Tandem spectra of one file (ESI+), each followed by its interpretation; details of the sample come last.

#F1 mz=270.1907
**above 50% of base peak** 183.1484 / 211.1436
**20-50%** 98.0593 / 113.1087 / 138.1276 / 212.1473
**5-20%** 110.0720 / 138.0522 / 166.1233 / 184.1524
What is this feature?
Likely formula C12H23N5O2 ([M+H]+, ion C12H24N5O2+). A better scan would help confirm this. Eluted at 44 s.
Possible structures for C12H23N5O2 [M+H]+ (probability): cyclo(L-Leu-Arg), CC(C)CC1NC(=O)C(CCCNC(=N)N)NC1=O: 0.28 | CCC(C)C1NC(=O)C(CCCNC(=N)N)NC1=O (in silico): 0.03 | not listed: 0.69
Annotated peaks: 98.0593 C5H8NO+ | 138.1276 C9H16N+ | 183.1484 C10H19N2O+ | 211.1436 C11H19N2O2+

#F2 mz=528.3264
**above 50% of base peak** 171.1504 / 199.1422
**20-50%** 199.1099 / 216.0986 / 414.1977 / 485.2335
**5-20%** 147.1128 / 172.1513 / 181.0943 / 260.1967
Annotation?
Small ions: 147.1128 C6H15N2O2+. Eluted at 190 s.

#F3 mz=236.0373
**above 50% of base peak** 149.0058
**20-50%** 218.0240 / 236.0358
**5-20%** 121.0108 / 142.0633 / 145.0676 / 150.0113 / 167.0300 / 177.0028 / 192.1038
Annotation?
Tentative composition C11H10NO3S+. Eluted at 205 s.
Annotated peaks: 121.0108 C7H5S+ | 149.0058 C8H5OS+ | 236.0358 precursor

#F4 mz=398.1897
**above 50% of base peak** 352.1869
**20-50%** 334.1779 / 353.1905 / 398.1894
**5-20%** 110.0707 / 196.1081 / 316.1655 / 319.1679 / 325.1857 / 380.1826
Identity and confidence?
Small ions: 110.0707 C5H8N3+. Eluted at 145 s.

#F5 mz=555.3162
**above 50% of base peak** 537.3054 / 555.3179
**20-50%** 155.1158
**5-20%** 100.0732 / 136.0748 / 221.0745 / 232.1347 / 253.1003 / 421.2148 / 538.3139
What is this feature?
Neutral losses: H2O to 537.3054. Eluted at 166 s.

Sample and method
Organism: Mus musculus
MS platform: impact
Run details: material: caecum tissue; method: C18 RP-UHPLC, Bruker Maxis Impact, positive ESI; extract: methanol-water (1:1); health: healthy
Dataset: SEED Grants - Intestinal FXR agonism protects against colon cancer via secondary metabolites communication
